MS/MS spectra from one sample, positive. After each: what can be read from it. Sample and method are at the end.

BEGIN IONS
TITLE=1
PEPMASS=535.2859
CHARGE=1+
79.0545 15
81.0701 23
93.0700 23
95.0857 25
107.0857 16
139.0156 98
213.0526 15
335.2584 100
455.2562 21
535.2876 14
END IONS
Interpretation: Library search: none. Formula candidates: C26H48O7PS+ (100% of fragment height). Fragments with one fitting formula: 107.0857 C8H11+, 95.0857 C7H11+, 93.0700 C7H9+, 81.0701 C6H9+, 79.0545 C6H7+. Observed at 9.6 min.

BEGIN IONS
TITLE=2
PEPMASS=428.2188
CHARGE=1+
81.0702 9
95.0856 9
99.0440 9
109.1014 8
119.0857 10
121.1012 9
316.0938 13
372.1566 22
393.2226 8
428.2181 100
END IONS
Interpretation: Likely metal adduct ion. Confidence 0.66. Observed at 9.6 min.

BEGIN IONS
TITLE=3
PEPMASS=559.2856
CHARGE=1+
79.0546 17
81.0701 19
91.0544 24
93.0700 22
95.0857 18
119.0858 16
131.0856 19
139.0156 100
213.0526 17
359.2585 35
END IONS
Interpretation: Best ion formula, uncertain: C28H48O7PS+. Confidence 0.85. Observed at 9.6 min.
Peak formulas, by exact mass: m/z 79.0546 C6H7+; m/z 81.0701 C6H9+; m/z 91.0544 C7H7+; m/z 93.0700 C7H9+; m/z 95.0857 C7H11+; m/z 119.0858 C9H11+; m/z 131.0856 C10H11+; m/z 139.0156 C3H8O4P+; m/z 213.0526 C6H14O6P+; m/z 359.2585 C23H35O3+

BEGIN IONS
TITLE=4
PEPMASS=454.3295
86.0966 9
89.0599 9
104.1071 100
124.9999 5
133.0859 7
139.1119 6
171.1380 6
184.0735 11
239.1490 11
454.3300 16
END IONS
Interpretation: A weak lead: LPC O-14:0, C22H48NO6P, [M+H]+. Confidence 0.52. Observed at 9.6 min.
Peak formulas, by exact mass: m/z 86.0966 C5H12N+; m/z 104.1071 C5H14NO+; m/z 124.9999 C2H6O4P+; m/z 139.1119 C9H15O+; m/z 171.1380 C10H19O2+; m/z 184.0735 C5H15NO4P+; m/z 454.3300 C22H49NO6P+ precursor

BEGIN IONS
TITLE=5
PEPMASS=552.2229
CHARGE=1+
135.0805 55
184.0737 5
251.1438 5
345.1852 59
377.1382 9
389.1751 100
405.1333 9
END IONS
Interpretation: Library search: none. Formula candidates: C30H34NO9+ (95% of fragment height). Assuming C30H34NO9+: peaks explained: 405.1333 C24H21O6+, 389.1751 C25H25O4+, 377.1382 C23H21O5+, 345.1852 C24H25O2+, 251.1438 C18H19O+, 135.0805 C9H11O+. Observed at 9.7 min.

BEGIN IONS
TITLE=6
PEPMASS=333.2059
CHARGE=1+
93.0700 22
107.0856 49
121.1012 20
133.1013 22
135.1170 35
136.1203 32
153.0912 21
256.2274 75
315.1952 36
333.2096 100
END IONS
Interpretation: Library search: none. No formula scored well. Neutral losses: H2O to 315.1952. Fragments with one fitting formula: 153.0912 C9H13O2+, 135.1170 C10H15+, 133.1013 C10H13+, 121.1012 C9H13+, 107.0856 C8H11+, 93.0700 C7H9+. Observed at 9.7 min.

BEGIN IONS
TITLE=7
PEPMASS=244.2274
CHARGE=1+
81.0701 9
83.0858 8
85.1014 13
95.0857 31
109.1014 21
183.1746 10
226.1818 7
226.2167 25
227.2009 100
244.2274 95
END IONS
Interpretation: Tentatively N-lauroylethanolamine, CCCCCCCCCCCC(=O)NCCO or a related isomer (C14H29NO2, [M+H]+). Class: Organonitrogen compounds. Confidence 0.51. Observed at 9.7 min.
Ranked candidates for C14H29NO2 [M+H]+: N-lauroylethanolamine, CCCCCCCCCCCC(=O)NCCO (51%); N-(3-hydroxypropyl)undecanamide, CCCCCCCCCCC(=O)NCCCO (11%); 2-aminoethyl dodecanoate, CCCCCCCCCCCC(=O)OCCN (5%); none of these (33%)
Peak formulas, by exact mass: m/z 81.0701 C6H9+; m/z 83.0858 C6H11+; m/z 85.1014 C6H13+; m/z 95.0857 C7H11+; m/z 109.1014 C8H13+; m/z 183.1746 C12H23O+ (C2H7NO lost); m/z 226.2167 C14H28NO+ (H2O lost); m/z 227.2009 C14H27O2+ (NH3 lost); m/z 244.2274 C14H30NO2+ precursor

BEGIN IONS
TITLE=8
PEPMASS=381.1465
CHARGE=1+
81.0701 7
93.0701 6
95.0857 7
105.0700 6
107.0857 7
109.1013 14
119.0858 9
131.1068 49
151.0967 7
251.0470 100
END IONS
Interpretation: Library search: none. Formula candidates: C19H26O6P+ (100% of fragment height). Fragments with one fitting formula: 151.0967 C6H15O4+, 131.1068 C7H15O2+, 119.0858 C9H11+, 109.1013 C8H13+, 107.0857 C8H11+, 105.0700 C8H9+, 95.0857 C7H11+, 93.0701 C7H9+, 81.0701 C6H9+. Observed at 9.8 min.

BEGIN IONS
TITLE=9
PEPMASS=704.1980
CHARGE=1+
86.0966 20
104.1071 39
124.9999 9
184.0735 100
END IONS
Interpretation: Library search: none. No formula scored well. Fragments with one fitting formula: 104.1071 C5H14NO+, 86.0966 C5H12N+. Possible markers: 104.1071 (choline). Observed at 9.8 min.

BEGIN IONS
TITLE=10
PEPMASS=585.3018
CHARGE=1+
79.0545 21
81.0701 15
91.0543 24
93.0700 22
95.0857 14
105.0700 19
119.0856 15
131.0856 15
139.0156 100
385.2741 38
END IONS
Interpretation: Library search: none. No formula scored well. Fragments with one fitting formula: 131.0856 C10H11+, 119.0856 C9H11+, 105.0700 C8H9+, 95.0857 C7H11+, 93.0700 C7H9+, 91.0543 C7H7+, 81.0701 C6H9+, 79.0545 C6H7+. Possible markers: 91.0543 (benzyl or tropylium). Observed at 9.8 min.

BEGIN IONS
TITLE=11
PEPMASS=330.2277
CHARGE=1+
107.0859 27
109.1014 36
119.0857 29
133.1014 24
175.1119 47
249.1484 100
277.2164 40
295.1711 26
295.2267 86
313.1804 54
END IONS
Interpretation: C17H32NO5+; most likely C17H28O5 as [M+NH4]+. No structure assigned. This scan alone may not settle the call. Confidence 0.73. Observed at 9.9 min.
Peak formulas, by exact mass: m/z 107.0859 C8H11+; m/z 109.1014 C8H13+; m/z 119.0857 C9H11+; m/z 133.1014 C10H13+; m/z 175.1119 C12H15O+; m/z 249.1484 C15H21O3+ (C2H11NO2 lost)

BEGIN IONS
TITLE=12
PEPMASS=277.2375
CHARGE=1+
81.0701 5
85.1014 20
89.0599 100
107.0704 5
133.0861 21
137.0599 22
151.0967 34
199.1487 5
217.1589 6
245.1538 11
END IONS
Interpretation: Tentatively 2-[2-(2-nonoxyethoxy)ethoxy]ethanol, CCCCCCCCCOCCOCCOCCO or a related isomer (C15H32O4, [M+H]+). Confidence 0.51. Observed at 9.9 min.
Ranked candidates for C15H32O4 [M+H]+: 2-[2-(2-nonoxyethoxy)ethoxy]ethanol, CCCCCCCCCOCCOCCOCCO (25%); none of these (75%)
Peak formulas, by exact mass: m/z 81.0701 C6H9+; m/z 85.1014 C6H13+; m/z 107.0704 C4H11O3+; m/z 151.0967 C6H15O4+

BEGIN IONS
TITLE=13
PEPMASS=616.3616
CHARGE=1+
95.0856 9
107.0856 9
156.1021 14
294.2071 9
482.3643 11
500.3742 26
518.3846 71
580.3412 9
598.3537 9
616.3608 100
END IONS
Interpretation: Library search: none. Formula candidates: C33H55KNO7+ (92% of fragment height). Neutral losses: 2 H2O to 580.3412, H3PO4 to 518.3846. Fragments with one fitting formula: 156.1021 C8H14NO2+, 107.0856 C8H11+, 95.0856 C7H11+. Observed at 9.9 min.

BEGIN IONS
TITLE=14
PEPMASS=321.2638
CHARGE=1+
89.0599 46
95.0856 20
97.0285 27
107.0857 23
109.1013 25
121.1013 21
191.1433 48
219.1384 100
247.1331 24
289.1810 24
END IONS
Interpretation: C17H37O5+; most likely C17H36O5 as [M+H]+. No structure assigned. Class: Organooxygen compounds. This scan alone may not settle the call. Confidence 0.91. Observed at 9.9 min.
Peak formulas, by exact mass: m/z 95.0856 C7H11+; m/z 97.0285 C5H5O2+; m/z 107.0857 C8H11+; m/z 109.1013 C8H13+; m/z 121.1013 C9H13+

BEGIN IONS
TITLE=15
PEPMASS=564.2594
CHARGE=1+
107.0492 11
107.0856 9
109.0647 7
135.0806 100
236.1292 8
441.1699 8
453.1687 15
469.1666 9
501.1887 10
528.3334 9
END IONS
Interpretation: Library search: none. No formula scored well. Fragments with one fitting formula: 135.0806 C9H11O+, 109.0647 C7H9O+, 107.0856 C8H11+, 107.0492 C7H7O+. Observed at 9.9 min.

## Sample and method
Source given for the study: Ocean Environmental Samples
Acquired on: Q Exactive
Method: Q Exactive
Title: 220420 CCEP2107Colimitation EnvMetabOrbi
